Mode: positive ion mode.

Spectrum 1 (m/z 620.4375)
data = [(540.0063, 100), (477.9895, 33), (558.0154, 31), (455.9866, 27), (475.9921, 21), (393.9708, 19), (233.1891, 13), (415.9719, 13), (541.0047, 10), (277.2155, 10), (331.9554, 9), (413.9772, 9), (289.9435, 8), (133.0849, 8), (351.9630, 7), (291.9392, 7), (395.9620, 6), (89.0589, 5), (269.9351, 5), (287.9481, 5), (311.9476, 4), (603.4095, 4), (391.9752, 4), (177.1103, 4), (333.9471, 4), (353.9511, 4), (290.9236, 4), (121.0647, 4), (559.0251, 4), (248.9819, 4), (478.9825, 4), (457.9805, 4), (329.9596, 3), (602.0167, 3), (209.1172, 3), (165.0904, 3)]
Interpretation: The ion is C32H62NO10+. This scan alone may not settle the call. Some main peaks are unassigned, so the spectrum may be mixed. Eluted at 407 s.

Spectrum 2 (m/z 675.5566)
data = [(357.2789, 100, "C24H37O2+"), (358.2825, 28), (339.2690, 12, "C24H35O+"), (265.2530, 10, "C18H33O+"), (149.1319, 8, "C11H17+"), (283.2617, 7, "C18H35O2+"), (215.1783, 7, "C16H23+"), (311.2749, 6), (275.1996, 6, "C18H27O2+"), (163.1474, 6, "C12H19+"), (247.1690, 6, "C16H23O2+"), (321.2564, 5, "C24H33+"), (261.1841, 5, "C17H25O2+"), (247.2410, 5, "C18H31+"), (201.1635, 5, "C15H21+"), (161.1322, 4, "C12H17+"), (147.1171, 4, "C11H15+"), (109.1005, 4, "C8H13+"), (195.1387, 4), (221.1537, 4), (175.1485, 4), (235.1686, 4), (538.5198, 4), (229.1951, 3), (359.2866, 3), (135.1164, 3), (121.1011, 3), (340.2711, 3), (177.1643, 3), (207.1410, 3), (193.1226, 3), (203.1799, 2), (536.5364, 2), (189.1633, 2), (284.2683, 2), (249.1859, 2)]
Interpretation: Likely formula C42H74O6 ([M+H]+, ion C42H75O6+). Likely class: Steroids and steroid derivatives. Eluted at 574 s.
Structure candidates for C42H74O6 [M+H]+, most likely first: 0.08 CCCCCCC(O)CCCCCCCCCCC(=O)OC1CCC2(C)C(CCC3C2CC(O)C2(C)C(C(C)CCC(=O)O)CCC32)C1 (in silico); 0.06 CCCCCCC(O)CCCCCCCCCCC(=O)OC1CCC2(C)C(C1)CC(O)C1C2CCC2(C)C(C(C)CCC(=O)O)CCC12 (in silico); 0.86 not listed

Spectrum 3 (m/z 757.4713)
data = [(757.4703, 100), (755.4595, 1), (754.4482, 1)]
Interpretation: Tentative composition C38H70NaO13+. This ion alone may not settle the call. Eluted at 407 s.

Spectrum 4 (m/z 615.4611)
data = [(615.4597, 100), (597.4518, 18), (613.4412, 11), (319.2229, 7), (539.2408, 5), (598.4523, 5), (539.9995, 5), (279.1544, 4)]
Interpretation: Likely formula C36H64O6 ([M+Na]+, ion C36H64NaO6+). Eluted at 487 s.

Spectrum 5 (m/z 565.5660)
data = [(282.2791, 100, "C18H36NO+"), (310.3109, 96, "C20H40NO+"), (311.3121, 28), (281.2938, 18, "C18H37N2+"), (327.3359, 18, "C20H43N2O+"), (309.3264, 17, "C20H41N2+"), (283.2817, 17), (299.3043, 15, "C18H39N2O+"), (565.5676, 8, "C36H73N2O2+ (precursor)"), (300.3051, 6), (284.8168, 4), (184.8882, 3), (312.3228, 2), (550.5298, 2)]
Interpretation: Likely N-[2-(hexadecanoylamino)ethyl]octadecanamide, CCCCCCCCCCCCCCCCCC(=O)NCCNC(=O)CCCCCCCCCCCCCCC or a close isomer (C36H72N2O2, [M+H]+). Likely class: Fatty Acyls. Eluted at 566 s.
Structure candidates for C36H72N2O2 [M+H]+, most likely first: 0.73 N-[2-(hexadecanoylamino)ethyl]octadecanamide, CCCCCCCCCCCCCCCCCC(=O)NCCNC(=O)CCCCCCCCCCCCCCC; 0.27 not listed

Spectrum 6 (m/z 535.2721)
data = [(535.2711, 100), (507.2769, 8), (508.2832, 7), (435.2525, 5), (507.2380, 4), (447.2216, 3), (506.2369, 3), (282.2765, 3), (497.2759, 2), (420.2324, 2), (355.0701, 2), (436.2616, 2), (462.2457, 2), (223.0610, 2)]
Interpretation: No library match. No formula scored well. Neutral losses: CO to 507.2769, C2H4 to 507.2380. Eluted at 498 s.

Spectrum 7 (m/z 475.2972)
data = [(307.1093, 100, "C16H20O4P+"), (251.0467, 78, "C12H12O4P+"), (363.1719, 65, "C20H28O4P+"), (252.0502, 15), (308.1089, 12), (364.1725, 9), (128.9540, 7), (473.3579, 6)]
Interpretation: Likely formula C28H43O4P ([M+H]+, ion C28H44O4P+). Likely class: Organic phosphoric acids and derivatives. Eluted at 467 s.
Structure candidates for C28H43O4P [M+H]+, most likely first: 0.30 bis(2,4-ditert-butylphenyl) hydrogen phosphate, CC(C)(C)c1ccc(OP(=O)(O)Oc2ccc(C(C)(C)C)cc2C(C)(C)C)c(C(C)(C)C)c1; 0.07 bis(2,6-ditert-butylphenyl) hydrogen phosphate, CC(C)(C)c1cccc(C(C)(C)C)c1OP(=O)(O)Oc1c(C(C)(C)C)cccc1C(C)(C)C; 0.04 CC(C)(C)CC(C)(C)c1ccc(OP(=O)(O)Oc2ccc(C(C)(C)CC(C)(C)C)cc2)cc1; 0.03 bis(3,5-ditert-butylphenyl) hydrogen phosphate, CC(C)(C)c1cc(OP(=O)(O)Oc2cc(C(C)(C)C)cc(C(C)(C)C)c2)cc(C(C)(C)C)c1; 0.56 not listed

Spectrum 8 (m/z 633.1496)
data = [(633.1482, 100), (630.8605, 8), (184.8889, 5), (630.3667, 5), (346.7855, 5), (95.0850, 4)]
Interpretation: Reads as siloxane background ion. This scan alone may not settle the call. Eluted at 530 s.

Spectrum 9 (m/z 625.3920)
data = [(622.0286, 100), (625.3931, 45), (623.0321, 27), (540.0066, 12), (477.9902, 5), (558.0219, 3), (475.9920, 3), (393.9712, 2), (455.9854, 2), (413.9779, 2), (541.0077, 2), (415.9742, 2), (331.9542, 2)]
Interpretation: The ion is C32H58NaO10+. This ion alone may not settle the call. Some main peaks are unassigned, so the spectrum may be mixed. Eluted at 410 s.

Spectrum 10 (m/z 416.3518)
data = [(416.3524, 100, "C27H46NO2+ (precursor)"), (255.2110, 23, "C19H27+"), (273.2237, 18), (398.3393, 11, "C27H44NO+ (H2O lost)"), (161.1328, 9, "C12H17+"), (399.3472, 9, "C27H45NO+•"), (135.1156, 5, "C10H15+"), (147.1156, 5, "C11H15+"), (256.2145, 4), (295.0950, 3), (201.1640, 3, "C15H21+"), (230.1149, 3), (124.1120, 3, "C8H14N+"), (159.1156, 3, "C12H15+"), (184.1131, 3), (277.0796, 3)]
Interpretation: Likely Tomatidine, CC1CCC2(NC1)OC1CC3C4CCC5CC(O)CCC5(C)C4CCC3(C)C1C2C (C27H45NO2, [M+H]+). Likely class: Steroids and steroid derivatives. Eluted at 301 s.
Structure candidates for C27H45NO2 [M+H]+, most likely first: 0.87 Tomatidine, CC1CCC2(NC1)OC1CC3C4CCC5CC(O)CCC5(C)C4CCC3(C)C1C2C; 0.13 not listed

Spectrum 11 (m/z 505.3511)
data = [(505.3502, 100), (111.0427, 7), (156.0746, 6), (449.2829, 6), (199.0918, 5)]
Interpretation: Tentative composition C28H50NaO6+. This scan alone may not settle the call. Eluted at 457 s.

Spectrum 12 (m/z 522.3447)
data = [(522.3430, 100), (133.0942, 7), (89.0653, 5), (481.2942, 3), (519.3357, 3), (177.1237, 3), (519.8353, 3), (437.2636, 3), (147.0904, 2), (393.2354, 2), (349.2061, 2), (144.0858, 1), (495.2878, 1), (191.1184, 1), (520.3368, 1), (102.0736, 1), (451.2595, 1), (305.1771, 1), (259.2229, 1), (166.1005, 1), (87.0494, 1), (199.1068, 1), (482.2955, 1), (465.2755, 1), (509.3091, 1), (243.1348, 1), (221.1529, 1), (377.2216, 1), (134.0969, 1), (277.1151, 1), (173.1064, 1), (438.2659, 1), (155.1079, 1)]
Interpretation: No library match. No formula scored well. By mass alone: 173.1064 C11H13N2+, 147.0904 C9H11N2+. Eluted at 369 s.

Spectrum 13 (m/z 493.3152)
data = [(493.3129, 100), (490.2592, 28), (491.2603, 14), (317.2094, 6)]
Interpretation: Tentative composition C26H46NaO7+. This ion alone may not settle the call. Eluted at 444 s.

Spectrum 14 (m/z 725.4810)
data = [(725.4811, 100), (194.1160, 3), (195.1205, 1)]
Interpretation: Tentative composition C38H70NaO11+. This ion alone may not settle the call. Eluted at 459 s.

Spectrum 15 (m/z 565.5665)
data = [(282.2796, 100, "C18H36NO+"), (310.3110, 97, "C20H40NO+"), (311.3148, 23), (283.2825, 21), (299.3054, 20, "C18H39N2O+"), (327.3365, 20, "C20H43N2O+"), (309.3287, 18), (281.2959, 17), (565.5686, 8, "C36H73N2O2+ (precursor)"), (328.3413, 5), (284.2853, 3), (300.3094, 3)]
Interpretation: Likely N-[2-(hexadecanoylamino)ethyl]octadecanamide, CCCCCCCCCCCCCCCCCC(=O)NCCNC(=O)CCCCCCCCCCCCCCC or a close isomer (C36H72N2O2, [M+H]+). Likely class: Fatty Acyls. Eluted at 572 s.
Structure candidates for C36H72N2O2 [M+H]+, most likely first: 0.73 N-[2-(hexadecanoylamino)ethyl]octadecanamide, CCCCCCCCCCCCCCCCCC(=O)NCCNC(=O)CCCCCCCCCCCCCCC; 0.27 not listed

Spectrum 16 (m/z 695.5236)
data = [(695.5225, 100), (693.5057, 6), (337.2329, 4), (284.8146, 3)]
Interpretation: Tentative composition C42H72NaO6+. Eluted at 560 s.

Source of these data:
Sample origin: Homo sapiens
Acquired on: maXis
Preparation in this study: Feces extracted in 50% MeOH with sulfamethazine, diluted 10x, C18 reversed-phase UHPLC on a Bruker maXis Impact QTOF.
Method: C18 RP-UHPLC, Bruker maXis Impact
Material: feces
Clinical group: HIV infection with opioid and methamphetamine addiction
Extract: 50% methanol
Treatment: no buffer
Data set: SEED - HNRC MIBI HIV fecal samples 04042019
